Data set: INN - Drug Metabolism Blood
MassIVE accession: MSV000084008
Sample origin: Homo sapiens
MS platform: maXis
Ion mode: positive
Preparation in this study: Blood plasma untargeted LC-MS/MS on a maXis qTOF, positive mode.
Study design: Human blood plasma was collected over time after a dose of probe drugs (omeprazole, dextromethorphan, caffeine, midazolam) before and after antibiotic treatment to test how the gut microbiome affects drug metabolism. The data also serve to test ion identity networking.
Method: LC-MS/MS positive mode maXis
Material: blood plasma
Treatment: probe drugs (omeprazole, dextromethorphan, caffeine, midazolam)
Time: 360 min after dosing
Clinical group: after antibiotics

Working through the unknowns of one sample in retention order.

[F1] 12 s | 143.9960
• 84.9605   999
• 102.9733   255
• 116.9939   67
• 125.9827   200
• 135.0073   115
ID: Likely inorganic or metal-containing ion.

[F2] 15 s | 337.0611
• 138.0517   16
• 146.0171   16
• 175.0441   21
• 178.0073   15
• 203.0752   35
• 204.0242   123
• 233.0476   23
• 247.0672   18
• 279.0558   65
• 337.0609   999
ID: Tentative formulas, best first: C13H13N4O5S+ (86% of fragment height).

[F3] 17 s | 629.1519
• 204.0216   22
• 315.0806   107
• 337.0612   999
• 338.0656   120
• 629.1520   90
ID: Tentative formulas, best first: C30H29O15+ (95% of fragment height).

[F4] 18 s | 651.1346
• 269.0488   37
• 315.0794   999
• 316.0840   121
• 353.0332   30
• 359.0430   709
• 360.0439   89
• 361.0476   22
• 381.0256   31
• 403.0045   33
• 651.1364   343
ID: Tentative formulas, best first: C25H32O18P+ (98% of fragment height).

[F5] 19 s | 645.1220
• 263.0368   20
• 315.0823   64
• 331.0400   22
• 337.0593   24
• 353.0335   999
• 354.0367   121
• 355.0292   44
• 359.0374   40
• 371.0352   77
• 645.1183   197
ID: Tentative formulas, best first: C33H25O14+ (86% of fragment height).

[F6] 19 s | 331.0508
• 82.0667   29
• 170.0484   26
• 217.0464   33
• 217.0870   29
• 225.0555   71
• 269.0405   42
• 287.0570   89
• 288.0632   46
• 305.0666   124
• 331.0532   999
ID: By mass alone: 82.0667 C5H8N+.

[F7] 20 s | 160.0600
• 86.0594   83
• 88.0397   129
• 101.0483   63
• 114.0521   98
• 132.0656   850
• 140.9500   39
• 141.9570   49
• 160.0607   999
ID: Best ion formula, uncertain: C6H10NO4+. A better scan would help confirm this.
Candidates, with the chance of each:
- 2-(2-oxomorpholin-4-yl)acetic acid, O=C(O)CN1CCOC(=O)C1 as [M+H]+: 9%
- N-(2-hydroxyethyl)iminodiacetic acid, O=C(O)CN(CCO)CC(=O)O as [M+H-H2O]+: 6%
- none of these: 85%
Fragment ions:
- 160.0607 C6H10NO4+ (precursor)
- 132.0656 C5H10NO3+
- 88.0397 C3H6NO2+
- 86.0594 C4H8NO+

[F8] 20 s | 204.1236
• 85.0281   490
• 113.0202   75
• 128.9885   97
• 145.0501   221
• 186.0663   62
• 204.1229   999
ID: [M]+ of C9H18NO4; best candidate, uncertain: Acetylcarnitine, CC(=O)OC(CC(=O)O)C[N+](C)(C)C.
Candidates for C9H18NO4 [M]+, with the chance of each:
- Acetylcarnitine, CC(=O)OC(CC(=O)O)C[N+](C)(C)C: 68%
- none of these: 32%
Fragment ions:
- 204.1229 C9H18NO4+ (precursor)
- 145.0501 C6H9O4+
- 85.0281 C4H5O2+

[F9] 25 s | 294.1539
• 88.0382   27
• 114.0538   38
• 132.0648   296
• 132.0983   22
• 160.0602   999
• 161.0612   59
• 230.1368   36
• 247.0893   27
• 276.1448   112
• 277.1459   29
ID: C12H24NO7+; most likely C12H23NO7 as [M+H]+. No structure assigned. Class: Carboxylic acids and derivatives.
Fragment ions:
- 276.1448 C12H22NO6+
- 160.0602 C6H10NO4+
- 132.0648 C5H10NO3+

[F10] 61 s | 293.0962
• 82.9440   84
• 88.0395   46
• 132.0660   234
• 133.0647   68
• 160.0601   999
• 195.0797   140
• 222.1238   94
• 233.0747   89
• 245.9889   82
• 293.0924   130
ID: [M+H]+ of C10H16N2O8; probably EDTA, O=C(O)CN(CCN(CC(=O)O)CC(=O)O)CC(=O)O or a near isomer. Class: Carboxylic acids and derivatives.
Candidates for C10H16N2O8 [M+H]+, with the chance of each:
- EDTA, O=C(O)CN(CCN(CC(=O)O)CC(=O)O)CC(=O)O: 31%
- none of these: 69%
Fragment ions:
- 233.0747 C8H13N2O6+
- 160.0601 C6H10NO4+
- 133.0647 C9H9O+
- 132.0660 C5H10NO3+
- 88.0395 C3H6NO2+

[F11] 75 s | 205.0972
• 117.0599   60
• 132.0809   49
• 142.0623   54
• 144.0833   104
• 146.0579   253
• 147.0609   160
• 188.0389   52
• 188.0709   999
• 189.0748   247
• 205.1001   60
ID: [M+H]+ of C11H12N2O2, probably Tryptophan, NC(Cc1c[nH]c2ccccc12)C(=O)O. Class: Indoles and derivatives. A better scan would help confirm this.
Candidates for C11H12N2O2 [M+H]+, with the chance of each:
- Tryptophan, NC(Cc1c[nH]c2ccccc12)C(=O)O: 72%
- none of these: 28%
Fragment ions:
- 188.0709 C11H10NO2+
- 132.0809 C9H10N+ from *Cc1c[nH]c2ccccc12

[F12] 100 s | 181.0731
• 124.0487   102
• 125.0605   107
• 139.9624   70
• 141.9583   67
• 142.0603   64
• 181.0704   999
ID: Best ion formula, uncertain: C7H9N4O2+.

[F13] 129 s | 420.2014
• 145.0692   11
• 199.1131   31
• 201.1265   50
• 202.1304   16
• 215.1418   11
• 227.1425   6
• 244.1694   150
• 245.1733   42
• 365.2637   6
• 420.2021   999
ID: [M+H]+ of C22H29NO7; a weak lead is O=C(O)C1OC(Oc2ccc3c(c2)C24CCCCC2C(C3)NCC4)C(O)C(O)C1O or something close to it. Class: Morphinans.
Candidates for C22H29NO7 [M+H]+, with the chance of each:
- O=C(O)C1OC(Oc2ccc3c(c2)C24CCCCC2C(C3)NCC4)C(O)C(O)C1O: 67%
- O=C(O)C1OC(Oc2ccc3c(c2)C24CCNC(CC2)CC4CC3)C(O)C(O)C1O: 4%
- none of these: 29%
Fragment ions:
- 420.2021 C22H30NO7+ (precursor)
- 244.1694 C16H22NO+
- 215.1418 C15H19O+
- 201.1265 C14H17O+
- 199.1131 C14H15O+

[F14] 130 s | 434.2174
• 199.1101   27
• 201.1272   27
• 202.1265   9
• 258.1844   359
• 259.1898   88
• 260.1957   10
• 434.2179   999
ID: [M+H]+ of C23H31NO7; a weak lead is dextrorphan O-glucuronide, CN1CCC23CCCCC2C1Cc1ccc(OC2OC(C(=O)O)C(O)C(O)C2O)cc13 or something close to it. Class: Morphinans.
Candidates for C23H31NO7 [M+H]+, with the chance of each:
- dextrorphan O-glucuronide, CN1CCC23CCCCC2C1Cc1ccc(OC2OC(C(=O)O)C(O)C(O)C2O)cc13: 68%
- C[N+]1(C2OC(C(=O)[O-])C(O)C(O)C2O)CCC23CCCCC2C1Cc1ccc(O)cc13 (in silico): 3%
- none of these: 29%
Fragment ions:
- 434.2179 C23H32NO7+ (precursor)
- 258.1844 C17H24NO+
- 201.1272 C14H17O+
- 199.1101 C14H15O+

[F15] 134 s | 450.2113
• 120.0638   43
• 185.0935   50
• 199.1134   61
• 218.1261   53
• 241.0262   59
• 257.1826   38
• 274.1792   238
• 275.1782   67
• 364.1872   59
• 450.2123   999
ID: C23H32NO8+; most likely C23H31NO8 as [M+H]+. No structure assigned. A better scan would help confirm this.
Candidates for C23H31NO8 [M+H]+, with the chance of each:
- C[N+]1([O-])CCC23CCCCC2C1Cc1ccc(OC2OC(C(=O)O)C(O)C(O)C2O)cc13 (in silico): 8%
- CN1CCC23CCCCC2C1C(O)c1ccc(OC2OC(C(=O)O)C(O)C(O)C2O)cc13: 8%
- none of these: 84%
Fragment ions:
- 450.2123 C23H32NO8+ (precursor)
- 275.1782 C21H23+
- 274.1792 C17H24NO2+
- 199.1134 C14H15O+
- 120.0638 C4H10NO3+

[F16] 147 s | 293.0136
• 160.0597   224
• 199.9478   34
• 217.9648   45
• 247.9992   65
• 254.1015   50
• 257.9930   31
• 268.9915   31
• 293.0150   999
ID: [M+Na]+ of C9H10N4O2S2, probably sulfamethizole, Cc1nnc(NS(=O)(=O)c2ccc(N)cc2)s1. Another ion of the same compound would help confirm this.

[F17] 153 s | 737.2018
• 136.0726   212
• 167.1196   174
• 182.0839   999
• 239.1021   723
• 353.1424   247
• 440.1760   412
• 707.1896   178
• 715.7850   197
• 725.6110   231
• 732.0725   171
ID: Neutral losses: CH2O to 707.1896. By mass alone: 167.1196 C9H15N2O+.

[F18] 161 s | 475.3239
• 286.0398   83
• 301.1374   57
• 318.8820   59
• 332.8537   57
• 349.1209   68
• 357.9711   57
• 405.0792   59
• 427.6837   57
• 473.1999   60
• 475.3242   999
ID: Composition C24H44N4NaO4+; not identified further. Another ion of the same compound would help confirm this.

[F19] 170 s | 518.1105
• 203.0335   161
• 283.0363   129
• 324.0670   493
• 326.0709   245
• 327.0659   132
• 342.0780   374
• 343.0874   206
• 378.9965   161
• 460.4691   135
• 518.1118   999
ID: C24H22ClFN3O7+; most likely C24H21ClFN3O7 as [M+H]+. No structure assigned. Class: Benzodiazepines. A better scan would help confirm this.
Candidates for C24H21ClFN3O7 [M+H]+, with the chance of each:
- 1-hydroxymidazolam beta-glucuronide, O=C(O)C1OC(OCc2ncc3n2-c2ccc(Cl)cc2C(c2ccccc2F)=NC3)C(O)C(O)C1O: 31%
- 4-hydroxymidazolam beta-glucuronide, Cc1ncc2n1-c1ccc(Cl)cc1C(c1ccccc1F)=NC2OC1OC(C(=O)O)C(O)C(O)C1O: 7%
- O=C(O)C1OC(OCc2cnc3n2-c2ccc(Cl)cc2C(c2ccccc2F)=NC3)C(O)C(O)C1O: 5%
- none of these: 57%

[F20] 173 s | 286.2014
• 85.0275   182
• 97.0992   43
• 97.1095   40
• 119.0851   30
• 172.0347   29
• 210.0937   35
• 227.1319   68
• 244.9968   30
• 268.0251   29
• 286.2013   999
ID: Composition C15H28NO4+; not identified further.

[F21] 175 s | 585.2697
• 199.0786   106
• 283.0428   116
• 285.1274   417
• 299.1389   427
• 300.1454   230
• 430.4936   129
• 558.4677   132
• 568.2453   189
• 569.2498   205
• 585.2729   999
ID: Best ion formula, uncertain: C33H37N4O6+. Class: Tetrapyrroles and derivatives. A better scan would help confirm this.
Candidates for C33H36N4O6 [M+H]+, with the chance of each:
- C=CC1=C(C)C(=O)NC1=Cc1[nH]c(Cc2[nH]c(C=C3NC(=O)C(C)=C3C=C)c(C)c2CCC(=O)O)c(CCC(=O)O)c1C: 5%
- C=Cc1c(Cc2[nH]c(C=c3[nH]c(O)c(CCC(=O)O)c3=C)c(C)c2C=C)[nH]c(C=c2[nH]c(O)c(CCC(=O)O)c2=C)c1C: 3%
- C=Cc1c(Cc2[nH]c(C=C3NC(=O)C(CCC(=O)O)=C3C)c(C)c2C=C)[nH]c(C=C2NC(=O)C(CCC(=O)O)=C2C)c1C: 3%
- none of these: 89%
Fragment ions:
- 585.2729 C33H37N4O6+ (precursor)
- 568.2453 C33H34N3O6+
- 300.1454 C14H22NO6+
- 299.1389 C17H19N2O3+
- 285.1274 C21H17O+
- 283.0428 C13H7N4O4+

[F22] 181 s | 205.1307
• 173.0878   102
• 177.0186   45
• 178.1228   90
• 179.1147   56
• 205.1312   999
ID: Composition C10H18N2NaO+; not identified further. A better scan would help confirm this.

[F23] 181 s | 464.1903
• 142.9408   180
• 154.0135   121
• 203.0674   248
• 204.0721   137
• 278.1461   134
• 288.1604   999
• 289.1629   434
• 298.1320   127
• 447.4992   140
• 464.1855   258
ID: C23H30NO9+; most likely C23H29NO9 as [M+H]+. No structure assigned. Class: Organooxygen compounds. A better scan would help confirm this.
Candidates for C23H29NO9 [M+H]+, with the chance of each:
- COc1cc(C=CC=CC(=O)N2CCCCC2)ccc1OC1OC(C(=O)O)C(O)C(O)C1O (in silico): 19%
- COc1ccc(C=CC=CC(=O)N2CCCCC2)cc1OC1OC(C(=O)O)C(O)C(O)C1O (in silico): 3%
- none of these: 78%
Fragment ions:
- 464.1855 C23H30NO9+ (precursor)
- 288.1604 C17H22NO3+
- 154.0135 C6H4NO4+

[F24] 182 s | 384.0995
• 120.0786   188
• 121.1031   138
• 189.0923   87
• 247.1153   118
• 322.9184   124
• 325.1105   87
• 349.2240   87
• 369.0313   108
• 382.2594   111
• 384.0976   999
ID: Composition C17H19N3NaO4S+; not identified further. Another ion of the same compound would help confirm this.

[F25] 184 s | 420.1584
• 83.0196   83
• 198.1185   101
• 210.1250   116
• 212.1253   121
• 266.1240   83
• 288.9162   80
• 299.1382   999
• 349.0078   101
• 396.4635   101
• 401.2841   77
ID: C20H26N3O5S+; most likely C20H25N3O5S as [M+H]+. No structure assigned. A better scan would help confirm this.
Fragment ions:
- 299.1382 C17H19N2O3+
- 212.1253 C6H18N3O5+

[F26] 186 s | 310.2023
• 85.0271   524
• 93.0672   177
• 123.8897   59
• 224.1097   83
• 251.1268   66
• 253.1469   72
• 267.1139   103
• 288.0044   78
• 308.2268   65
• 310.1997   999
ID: Best ion formula, uncertain: C17H28NO4+.

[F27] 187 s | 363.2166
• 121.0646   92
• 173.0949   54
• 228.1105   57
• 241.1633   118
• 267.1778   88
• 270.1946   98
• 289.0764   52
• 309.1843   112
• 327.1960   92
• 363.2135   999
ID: C21H31O5+; most likely C21H30O5 as [M+H]+. No structure assigned.

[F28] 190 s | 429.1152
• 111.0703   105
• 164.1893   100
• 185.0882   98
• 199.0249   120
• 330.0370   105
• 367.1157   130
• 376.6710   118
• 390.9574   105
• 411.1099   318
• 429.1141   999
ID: Best ion formula, uncertain: C20H22NaO9+. A better scan would help confirm this.

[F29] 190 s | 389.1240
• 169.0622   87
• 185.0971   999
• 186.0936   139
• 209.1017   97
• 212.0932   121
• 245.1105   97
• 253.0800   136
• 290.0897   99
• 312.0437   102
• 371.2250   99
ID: Best ion formula, uncertain: C20H21O8+. A better scan would help confirm this.
Candidates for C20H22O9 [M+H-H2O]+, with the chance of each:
- Naproxen Glucuronide, COc1ccc2cc(C(C)C(=O)OC3OC(C(=O)O)C(O)C(O)C3O)ccc2c1: 30%
- none of these: 70%
Fragment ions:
- 185.0971 C13H13O+

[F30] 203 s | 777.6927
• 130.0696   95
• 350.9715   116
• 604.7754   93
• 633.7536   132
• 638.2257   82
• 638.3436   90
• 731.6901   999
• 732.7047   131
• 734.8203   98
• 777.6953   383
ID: Best ion formula, uncertain: C47H94NaO6+. A better scan would help confirm this.
Fragment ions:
- 777.6953 C47H94NaO6+ (precursor)
- 731.6901 C46H92NaO4+

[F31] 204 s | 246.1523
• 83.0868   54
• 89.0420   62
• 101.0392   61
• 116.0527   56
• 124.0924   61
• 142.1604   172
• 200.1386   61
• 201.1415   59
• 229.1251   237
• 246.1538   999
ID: Best ion formula, uncertain: C12H24NO2S+. A better scan would help confirm this.
Candidates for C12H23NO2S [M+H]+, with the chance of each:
- 2-heptyl-2-methyl-1,3-thiazolidine-4-carboxylic acid, CCCCCCCC1(C)NC(C(=O)O)CS1: 9%
- CC(CC1NC(C(=O)O)CS1)CC(C)(C)C: 5%
- 2-octyl-1,3-thiazolidine-4-carboxylic acid, CCCCCCCCC1NC(C(=O)O)CS1: 4%
- none of these: 82%
Fragment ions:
- 246.1538 C12H24NO2S+ (precursor)
- 229.1251 C12H21O2S+
- 142.1604 C9H20N+
- 116.0527 C5H10NS+
- 101.0392 C8H5+
- 89.0420 C4H9S+
- 83.0868 C6H11+

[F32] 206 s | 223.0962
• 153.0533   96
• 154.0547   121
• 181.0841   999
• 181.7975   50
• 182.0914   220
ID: C12H15O4+; most likely C12H14O4 as [M+H]+. No structure assigned.
Fragment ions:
- 181.0841 C10H13O3+
- 153.0533 C8H9O3+

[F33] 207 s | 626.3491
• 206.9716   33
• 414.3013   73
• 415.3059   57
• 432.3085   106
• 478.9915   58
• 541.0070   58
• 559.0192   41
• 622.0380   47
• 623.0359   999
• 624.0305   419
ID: C32H52NO11+; most likely C32H51NO11 as [M+H]+. No structure assigned. Much of the strong signal is not assigned to this ion.

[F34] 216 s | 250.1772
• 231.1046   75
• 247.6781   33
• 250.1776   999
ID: Best ion formula, uncertain: C15H24NO2+. A better scan would help confirm this.
